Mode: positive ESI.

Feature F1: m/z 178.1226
178.1224:100[precursor] 161.0596:1 160.0751:1 155.9745:7 155.9330:2 142.9666:1 140.9515:2 137.9637:3 137.9225:1 120.0524:2 119.0492:39[C8H7O+ loss of C3H9N] 118.0862:1 114.9481:1 105.0702:1 102.9486:1 96.9378:1 95.0858:1 91.0545:7[C7H7+ loss of C4H9NO] 88.0219:5 59.0737:1 58.0658:18[C3H8N+]
Assignment: The ion is C11H16NO+. A better scan would help confirm this. RT 472 s.
Candidates for C11H16NO [M]+, with the chance of each: trimethyl(phenacyl)azanium, C[N+](C)(C)CC(=O)c1ccccc1 20%; (3-formylphenyl)methyl-trimethylazanium, C[N+](C)(C)Cc1cccc(C=O)c1 16%; (2-formylphenyl)methyl-trimethylazanium, C[N+](C)(C)Cc1ccccc1C=O 15%; (4-formylphenyl)methyl-trimethylazanium, C[N+](C)(C)Cc1ccc(C=O)cc1 3%; something else 46%

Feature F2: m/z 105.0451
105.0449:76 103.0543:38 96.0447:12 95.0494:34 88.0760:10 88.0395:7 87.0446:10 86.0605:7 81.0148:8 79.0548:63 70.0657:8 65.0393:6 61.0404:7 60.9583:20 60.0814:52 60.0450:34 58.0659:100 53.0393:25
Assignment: Formula: undetermined. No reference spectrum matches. RT 473 s.

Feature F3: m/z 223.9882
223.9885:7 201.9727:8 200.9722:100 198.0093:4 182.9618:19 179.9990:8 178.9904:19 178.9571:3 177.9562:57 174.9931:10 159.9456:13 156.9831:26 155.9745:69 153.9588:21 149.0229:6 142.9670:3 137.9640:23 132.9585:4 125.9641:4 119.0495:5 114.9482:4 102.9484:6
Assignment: Likely inorganic or metal-containing ion. RT 474 s.

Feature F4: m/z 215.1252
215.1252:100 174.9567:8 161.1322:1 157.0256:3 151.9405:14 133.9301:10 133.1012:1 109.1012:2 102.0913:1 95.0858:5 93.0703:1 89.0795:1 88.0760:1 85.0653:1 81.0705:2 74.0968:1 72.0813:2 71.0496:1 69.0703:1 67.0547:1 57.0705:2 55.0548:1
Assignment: Best ion formula, uncertain: C9H20NaO4+. This spectrum alone may not be enough to confirm it. RT 474 s.

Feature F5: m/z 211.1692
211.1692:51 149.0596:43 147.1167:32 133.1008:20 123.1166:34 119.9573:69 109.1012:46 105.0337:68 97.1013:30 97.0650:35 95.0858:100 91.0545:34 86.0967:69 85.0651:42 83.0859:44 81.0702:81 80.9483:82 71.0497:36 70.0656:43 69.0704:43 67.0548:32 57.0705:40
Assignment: Small ions: 123.1166 C9H15+, 109.1012 C8H13+, 97.1013 C7H13+, 97.0650 C6H9O+, 95.0858 C7H11+, 85.0651 C5H9O+, 83.0859 C6H11+, 81.0702 C6H9+, 71.0497 C4H7O+, 69.0704 C5H9+, 67.0548 C5H7+, 57.0705 C4H9+. Formula: undetermined. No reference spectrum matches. RT 475 s.

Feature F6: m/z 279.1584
279.1566:4[precursor] 219.0565:2 167.0898:1 167.0337:1 166.0860:18 151.0629:5 150.0265:4 149.0232:100[C8H5O3+] 140.0342:6 125.0956:1 121.1016:1 109.1014:4[C8H13+] 107.0859:2 95.0859:7[C7H11+] 90.9769:2 81.0705:5[C6H9+] 80.9484:19 71.0861:2 69.0706:1 67.0550:1 59.0499:2 57.0706:13[C4H9+]
Assignment: C16H23O4+; most likely C16H22O4 as [M+H]+. No structure assigned. Likely class: Benzene and substituted derivatives. RT 476 s.
Candidates for C16H22O4 [M+H]+, with the chance of each: Dibutyl phthalate, CCCCOC(=O)c1ccccc1C(=O)OCCCC 30%; Diisobutyl phthalate, CC(C)COC(=O)c1ccccc1C(=O)OCC(C)C 17%; something else 53%

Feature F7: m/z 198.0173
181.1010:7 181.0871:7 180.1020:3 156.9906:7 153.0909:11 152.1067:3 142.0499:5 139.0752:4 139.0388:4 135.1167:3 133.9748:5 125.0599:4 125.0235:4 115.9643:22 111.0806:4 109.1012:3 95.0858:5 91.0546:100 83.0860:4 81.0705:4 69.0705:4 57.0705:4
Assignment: Formula: undetermined. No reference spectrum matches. RT 477 s.

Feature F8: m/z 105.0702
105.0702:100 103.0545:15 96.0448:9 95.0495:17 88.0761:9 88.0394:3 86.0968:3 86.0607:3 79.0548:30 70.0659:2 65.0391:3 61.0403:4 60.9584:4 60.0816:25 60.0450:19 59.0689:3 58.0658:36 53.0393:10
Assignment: Best ion formula, uncertain: C8H9+. A better scan would help confirm this. RT 478 s.

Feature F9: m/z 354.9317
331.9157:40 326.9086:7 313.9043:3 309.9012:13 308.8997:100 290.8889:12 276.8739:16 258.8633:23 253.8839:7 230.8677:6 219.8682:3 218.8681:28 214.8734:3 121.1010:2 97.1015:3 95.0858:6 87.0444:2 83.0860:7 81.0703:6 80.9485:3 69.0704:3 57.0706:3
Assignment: Likely inorganic or metal-containing ion. RT 479 s.

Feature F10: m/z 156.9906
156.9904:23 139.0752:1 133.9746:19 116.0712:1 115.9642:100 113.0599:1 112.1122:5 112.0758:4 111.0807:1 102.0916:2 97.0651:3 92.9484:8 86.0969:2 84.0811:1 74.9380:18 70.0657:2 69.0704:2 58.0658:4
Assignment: Likely inorganic or metal-containing ion. RT 479 s.

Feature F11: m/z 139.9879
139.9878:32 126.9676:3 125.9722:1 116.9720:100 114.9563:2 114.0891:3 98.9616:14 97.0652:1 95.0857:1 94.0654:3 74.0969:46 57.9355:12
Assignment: Likely inorganic or metal-containing ion. A better scan would help confirm this. RT 479 s.

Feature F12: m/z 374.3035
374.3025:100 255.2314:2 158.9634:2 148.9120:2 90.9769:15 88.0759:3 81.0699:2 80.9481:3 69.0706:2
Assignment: The ion is C22H41NNaO2+. Another ion of the same compound would help confirm this. RT 480 s.

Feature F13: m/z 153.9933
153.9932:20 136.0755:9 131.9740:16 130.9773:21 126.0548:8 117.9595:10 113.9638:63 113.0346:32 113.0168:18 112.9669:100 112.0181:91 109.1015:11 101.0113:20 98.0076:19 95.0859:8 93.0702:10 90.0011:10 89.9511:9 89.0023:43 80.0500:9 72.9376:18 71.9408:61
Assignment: Formula: undetermined. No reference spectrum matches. RT 481 s.

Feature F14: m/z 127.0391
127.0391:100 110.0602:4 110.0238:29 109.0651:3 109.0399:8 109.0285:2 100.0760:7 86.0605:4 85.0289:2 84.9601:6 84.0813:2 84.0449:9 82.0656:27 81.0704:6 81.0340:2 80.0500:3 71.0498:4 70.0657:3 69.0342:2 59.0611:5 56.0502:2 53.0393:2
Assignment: Small ions: 85.0289 C4H5O2+, 81.0340 C5H5O+, 71.0498 C4H7O+, 69.0342 C4H5O+, 53.0393 C4H5+. Formula: undetermined. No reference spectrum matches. RT 481 s.

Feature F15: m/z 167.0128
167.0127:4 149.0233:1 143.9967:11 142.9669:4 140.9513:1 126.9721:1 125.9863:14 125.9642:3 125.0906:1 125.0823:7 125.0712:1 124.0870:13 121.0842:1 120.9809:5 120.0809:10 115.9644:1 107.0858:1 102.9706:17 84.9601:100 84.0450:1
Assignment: Probably not a sample metabolite as such: calcium adduct ion, CaC5H7N2O2+. RT 481 s.

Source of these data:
Acquired on: Q Exactive
Sample: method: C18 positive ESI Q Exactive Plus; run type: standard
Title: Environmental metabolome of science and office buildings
Tags: built environment
